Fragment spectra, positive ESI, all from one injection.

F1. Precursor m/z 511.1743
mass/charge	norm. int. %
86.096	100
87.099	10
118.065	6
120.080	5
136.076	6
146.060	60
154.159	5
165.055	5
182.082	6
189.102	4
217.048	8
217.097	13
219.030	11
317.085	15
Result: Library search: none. No confident formula. By mass alone: 154.159 C10H20N+, 136.076 C8H10NO+, 118.065 C8H8N+, 86.096 C5H12N+. It comes off at 4.8 min.

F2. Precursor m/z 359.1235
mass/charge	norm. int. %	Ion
181.031	5
240.066	22	C14H10NO3+ (C4H9NO3 lost)
251.082	6	C15H11N2O2+ (C3H8O4 lost)
252.066	16	C15H10NO3+ (C3H9NO3 lost)
253.057	32	C11H11NO6+•
254.045	99	C14H8NO4+ (C4H11NO2 lost)
267.077	14	C15H11N2O3+ (C3H8O3 lost)
268.061	27	C15H10NO4+ (C3H9NO2 lost)
295.071	10	C16H11N2O4+ (C2H8O2 lost)
295.976	4
296.056	100
321.796	4
Result: Likely formula C18H18N2O6 ([M+H]+, ion C18H19N2O6+). Estimated probability 0.91. It comes off at 4.8 min.

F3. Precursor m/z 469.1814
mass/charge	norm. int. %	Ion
69.033	4	C4H5O+
71.049	4	C4H7O+
81.033	21	C5H5O+
83.049	7	C5H7O+
85.028	3
99.044	9	C5H7O2+
109.028	12	C6H5O2+
117.055	4
127.039	3
175.087	9	C10H11N2O+
191.082	100	C10H11N2O2+
289.119	13	C15H17N2O4+ (C6H12O6 lost)
307.130	36
325.140	12
Result: Tentative composition C21H29N2O10+. Estimated probability 0.85. It comes off at 4.8 min.

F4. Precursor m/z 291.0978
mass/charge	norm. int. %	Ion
118.065	5	C8H8N+ (C6H7NO5 lost)
130.065	71	C9H8N+ (C5H7NO5 lost)
132.081	21	C9H10N+ (C5H5NO5 lost)
144.081	5	C10H10N+ (C4H5NO5 lost)
146.060	20	C9H8NO+ (C5H7NO4 lost)
159.092	100	C10H11N2+ (C4H4O5 lost)
160.076	6	C10H10NO+ (C4H5NO4 lost)
170.060	28	C11H8NO+ (C3H7NO4 lost)
184.076	15	C12H10NO+ (C2H5NO4 lost)
185.071	36	C11H9N2O+ (C3H6O4 lost)
188.071	23	C11H10NO2+ (C3H5NO3 lost)
200.071	10	C12H10NO2+ (C2H5NO3 lost)
201.102	6	C12H13N2O+ (C2H2O4 lost)
227.082	17	C13H11N2O2+ (CH2O2 + H2O lost)
Result: [M+H]+ of C14H14N2O5; best candidate, uncertain: Malonyltryptophan, O=C(O)CC(=O)NC(Cc1c[nH]c2ccccc12)C(=O)O. Likely class: Carboxylic acids and derivatives. Estimated probability 0.67. It comes off at 4.9 min.
Ranked candidates for C14H14N2O5 [M+H]+: Malonyltryptophan, O=C(O)CC(=O)NC(Cc1c[nH]c2ccccc12)C(=O)O 0.67; not listed 0.33

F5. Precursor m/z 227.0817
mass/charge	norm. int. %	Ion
68.997	19	C3HO2+ (C10H10N2 lost)
129.069	6	C10H9+ (C3H2N2O2 lost)
130.065	20	C9H8N+ (C4H3NO2 lost)
132.081	100
142.065	13	C10H8N+ (C3H3NO2 lost)
154.065	7	C11H8N+ (C2H3NO2 lost)
156.080	9	C11H10N+ (C2HNO2 lost)
157.077	10	C10H9N2+ (C3H2O2 lost)
159.092	39
160.076	11	C10H10NO+ (C3HNO lost)
170.060	10	C11H8NO+ (C2H3NO lost)
181.077	15	C12H9N2+ (CH2O2 lost)
184.077	9
185.071	12	C11H9N2O+ (C2H2O lost)
Result: Ion formula C13H11N2O2+; adduct and structure open. Estimated probability 0.99. It comes off at 4.9 min.

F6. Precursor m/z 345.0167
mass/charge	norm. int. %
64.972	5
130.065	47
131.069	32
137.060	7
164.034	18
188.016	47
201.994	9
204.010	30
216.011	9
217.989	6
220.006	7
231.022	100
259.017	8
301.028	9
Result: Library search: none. No confident formula. By mass alone: 137.060 C8H9O2+, 130.065 C9H8N+. It comes off at 4.9 min.

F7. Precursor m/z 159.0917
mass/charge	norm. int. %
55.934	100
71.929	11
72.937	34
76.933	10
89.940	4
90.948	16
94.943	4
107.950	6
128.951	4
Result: Ion formula C10H11N2+; adduct and structure open. Possibly formed in the source. Much of the strong signal is not assigned to this ion. It comes off at 4.9 min.

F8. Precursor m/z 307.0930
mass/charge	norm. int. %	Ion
69.033	6	C4H5O+
85.028	23	C4H5O2+
97.028	8	C5H5O2+
99.044	7	C5H7O2+
103.038	7	C4H7O3+
113.869	10
125.028	6
130.065	74	C9H8N+ (C5H7NO6 lost)
132.044	16	C8H6NO+ (C6H9NO5 lost)
146.059	10	C9H8NO+ (C5H7NO5 lost)
157.076	87	C10H9N2+ (C4H6O6 lost)
158.060	100	C10H8NO+ (C4H7NO5 lost)
165.885	6
175.087	64	C10H11N2O+ (C4H4O5 lost)
Result: Likely formula C14H14N2O6 ([M+H]+, ion C14H15N2O6+). Estimated probability 0.73. It comes off at 4.9 min.

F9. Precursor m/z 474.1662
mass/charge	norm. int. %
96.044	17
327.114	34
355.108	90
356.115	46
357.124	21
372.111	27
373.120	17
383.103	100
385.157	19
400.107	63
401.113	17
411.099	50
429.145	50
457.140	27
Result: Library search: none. No confident formula. Losses from the precursor: NH3 to 457.140, CH3NO to 429.145, C3H9NO2 to 383.103. By mass alone: 96.044 C5H6NO+. It comes off at 4.9 min.

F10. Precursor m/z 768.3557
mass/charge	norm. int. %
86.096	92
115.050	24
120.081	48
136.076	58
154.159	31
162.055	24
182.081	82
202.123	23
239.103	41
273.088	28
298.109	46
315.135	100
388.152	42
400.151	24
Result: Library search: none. No confident formula. By mass alone: 154.159 C10H20N+, 136.076 C8H10NO+, 120.081 C8H10N+, 115.050 C4H7N2O2+, 86.096 C5H12N+. It comes off at 5.1 min.

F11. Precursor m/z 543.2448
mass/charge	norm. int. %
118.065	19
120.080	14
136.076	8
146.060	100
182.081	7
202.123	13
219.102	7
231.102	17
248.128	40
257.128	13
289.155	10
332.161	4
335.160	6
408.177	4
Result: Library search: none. Formula candidates: C27H35N4O8+ 0.10. By mass alone: 136.076 C8H10NO+, 120.080 C8H10N+, 118.065 C8H8N+. It comes off at 5.1 min.

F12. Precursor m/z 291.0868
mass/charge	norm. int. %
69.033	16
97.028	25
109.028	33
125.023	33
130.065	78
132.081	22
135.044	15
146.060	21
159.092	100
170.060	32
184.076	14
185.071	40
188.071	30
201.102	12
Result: Tentative composition C15H15O6+. The call may need more than this one scan. Much of the strong signal is not assigned to this ion. It comes off at 5.1 min.

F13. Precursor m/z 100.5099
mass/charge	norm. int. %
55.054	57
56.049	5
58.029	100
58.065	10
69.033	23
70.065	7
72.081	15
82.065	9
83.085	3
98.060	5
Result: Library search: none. No confident formula. It comes off at 5.1 min.

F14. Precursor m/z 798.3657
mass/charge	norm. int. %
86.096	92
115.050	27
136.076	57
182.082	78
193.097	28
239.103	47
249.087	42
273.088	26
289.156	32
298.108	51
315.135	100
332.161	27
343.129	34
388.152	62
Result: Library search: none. No confident formula. By mass alone: 136.076 C8H10NO+, 115.050 C4H7N2O2+, 86.096 C5H12N+. It comes off at 5.1 min.

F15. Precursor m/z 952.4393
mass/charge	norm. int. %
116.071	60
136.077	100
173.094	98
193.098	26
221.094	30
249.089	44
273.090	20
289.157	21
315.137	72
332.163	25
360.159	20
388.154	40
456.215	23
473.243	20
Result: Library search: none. No confident formula. It comes off at 5.2 min.

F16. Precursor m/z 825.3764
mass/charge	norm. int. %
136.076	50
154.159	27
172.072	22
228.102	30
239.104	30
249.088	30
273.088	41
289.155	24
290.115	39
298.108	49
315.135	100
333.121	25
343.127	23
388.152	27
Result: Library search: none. No confident formula. By mass alone: 172.072 C6H10N3O3+, 154.159 C10H20N+, 136.076 C8H10NO+. It comes off at 5.2 min.

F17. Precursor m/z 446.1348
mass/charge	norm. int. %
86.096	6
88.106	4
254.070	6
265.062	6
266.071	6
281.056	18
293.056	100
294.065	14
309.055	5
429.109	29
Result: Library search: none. Formula candidates: C24H20N3O6+ 0.85; C19H25N3NaO6S+ 0.11. Under C24H20N3O6+: fragments: 429.109 C24H17N2O6+, 293.056 C16H9N2O4+, 281.056 C15H9N2O4+. It comes off at 5.2 min.

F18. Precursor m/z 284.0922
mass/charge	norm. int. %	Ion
60.946	4
77.062	5
88.076	5
107.049	100	C7H7O+ (C9H7NO3 lost)
113.964	5
120.044	6	C7H6NO+ (C9H8O3 lost)
132.044	6	C8H6NO+ (C8H8O3 lost)
135.981	5
148.039	11	C8H6NO2+ (C8H8O2 lost)
150.055	11	C8H8NO2+ (C8H6O2 lost)
158.166	4
159.893	5
Result: Tentative composition C16H14NO4+. Estimated probability 0.79. It comes off at 5.3 min.

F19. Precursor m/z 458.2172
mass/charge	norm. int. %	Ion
85.028	7	C4H5O2+
191.086	17	C15H11+
219.081	100	C16H11O+
251.107	84	C17H15O2+
296.165	14	C19H22NO2+ (C6H10O5 lost)
Result: Tentative composition C25H32NO7+. Estimated probability 0.61. It comes off at 5.3 min.

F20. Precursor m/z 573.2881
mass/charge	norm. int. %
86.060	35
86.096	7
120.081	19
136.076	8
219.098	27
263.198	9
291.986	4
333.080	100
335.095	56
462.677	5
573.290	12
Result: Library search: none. No confident formula. By mass alone: 136.076 C8H10NO+, 120.081 C8H10N+, 86.096 C5H12N+, 86.060 C4H8NO+. It comes off at 5.5 min.

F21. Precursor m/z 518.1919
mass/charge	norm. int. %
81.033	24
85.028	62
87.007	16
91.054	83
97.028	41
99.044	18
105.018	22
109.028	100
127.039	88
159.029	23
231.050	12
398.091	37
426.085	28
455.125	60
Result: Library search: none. Formula candidates: C28H28N3O7+ 0.19. By mass alone: 159.029 C6H7O5+, 127.039 C6H7O3+, 109.028 C6H5O2+, 105.018 C3H5O4+, 99.044 C5H7O2+, 97.028 C5H5O2+, 91.054 C7H7+, 87.007 C3H3O3+, 85.028 C4H5O2+, 81.033 C5H5O+. It comes off at 5.5 min.

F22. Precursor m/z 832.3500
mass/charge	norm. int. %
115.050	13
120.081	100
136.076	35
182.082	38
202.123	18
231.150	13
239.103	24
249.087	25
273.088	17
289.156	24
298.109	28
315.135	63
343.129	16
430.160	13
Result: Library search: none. No confident formula. By mass alone: 136.076 C8H10NO+, 120.081 C8H10N+, 115.050 C4H7N2O2+. It comes off at 5.5 min.

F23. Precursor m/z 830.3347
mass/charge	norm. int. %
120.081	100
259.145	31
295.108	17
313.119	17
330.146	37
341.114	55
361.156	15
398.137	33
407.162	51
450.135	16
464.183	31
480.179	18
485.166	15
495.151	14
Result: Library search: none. No confident formula. By mass alone: 120.081 C8H10N+. It comes off at 5.5 min.

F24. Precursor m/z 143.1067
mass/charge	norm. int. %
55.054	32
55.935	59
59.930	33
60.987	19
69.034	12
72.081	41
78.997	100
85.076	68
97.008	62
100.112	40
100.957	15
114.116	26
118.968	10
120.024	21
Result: Ion formula C8H15O2+; adduct and structure open. Much of the strong signal is not assigned to this ion. It comes off at 5.7 min.

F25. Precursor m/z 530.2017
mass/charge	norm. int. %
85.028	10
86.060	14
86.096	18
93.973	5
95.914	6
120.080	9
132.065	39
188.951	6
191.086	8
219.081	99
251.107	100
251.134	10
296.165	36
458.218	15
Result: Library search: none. No confident formula. By mass alone: 132.065 C5H10NO3+, 120.080 C8H10N+, 86.096 C5H12N+, 86.060 C4H8NO+, 85.028 C4H5O2+. It comes off at 5.7 min.

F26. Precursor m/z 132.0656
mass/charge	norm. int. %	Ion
56.050	24	C3H6N+ (C2H4O3 lost)
57.935	6
58.065	100	C3H8N+ (C2H2O3 lost)
68.050	19	C4H6N+ (CH2O2 + H2O lost)
70.065	22	C4H8N+ (CH2O3 lost)
71.929	7
72.937	100
86.060	87	C4H8NO+ (CH2O2 lost)
88.005	20
90.948	49
95.050	6
104.050	39
114.055	10	C5H8NO2+ (H2O lost)
115.965	37
Result: Likely formula C5H9NO3 ([M+H]+, ion C5H10NO3+). Estimated probability 0.83. It comes off at 5.8 min.

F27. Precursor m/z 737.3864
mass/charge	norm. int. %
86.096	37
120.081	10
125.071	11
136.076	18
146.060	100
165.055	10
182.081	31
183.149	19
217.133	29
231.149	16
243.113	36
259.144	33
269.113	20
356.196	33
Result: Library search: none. No confident formula. By mass alone: 136.076 C8H10NO+, 125.071 C6H9N2O+, 120.081 C8H10N+, 86.096 C5H12N+. It comes off at 5.8 min.

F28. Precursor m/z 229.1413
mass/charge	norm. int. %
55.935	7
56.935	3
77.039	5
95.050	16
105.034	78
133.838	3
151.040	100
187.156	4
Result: Ion formula C10H22NaO4+; adduct and structure open. Another ion of the same compound would help confirm this. Much of the strong signal is not assigned to this ion. It comes off at 5.8 min.

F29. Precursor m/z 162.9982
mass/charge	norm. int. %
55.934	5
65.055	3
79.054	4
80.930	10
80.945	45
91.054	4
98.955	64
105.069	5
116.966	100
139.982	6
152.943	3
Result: Likely inorganic or metal-containing ion. Estimated probability 0.80. It comes off at 6.0 min.

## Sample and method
Organism or sample type: Piper
Acquired on: Orbitrap ID-X
Preparation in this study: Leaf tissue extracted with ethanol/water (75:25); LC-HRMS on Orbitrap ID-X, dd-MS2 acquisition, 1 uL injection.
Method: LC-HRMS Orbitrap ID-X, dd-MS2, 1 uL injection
Material: leaf
Extract: ethanol/water 75:25
Study: Piper Plants LC-HRMS Screening
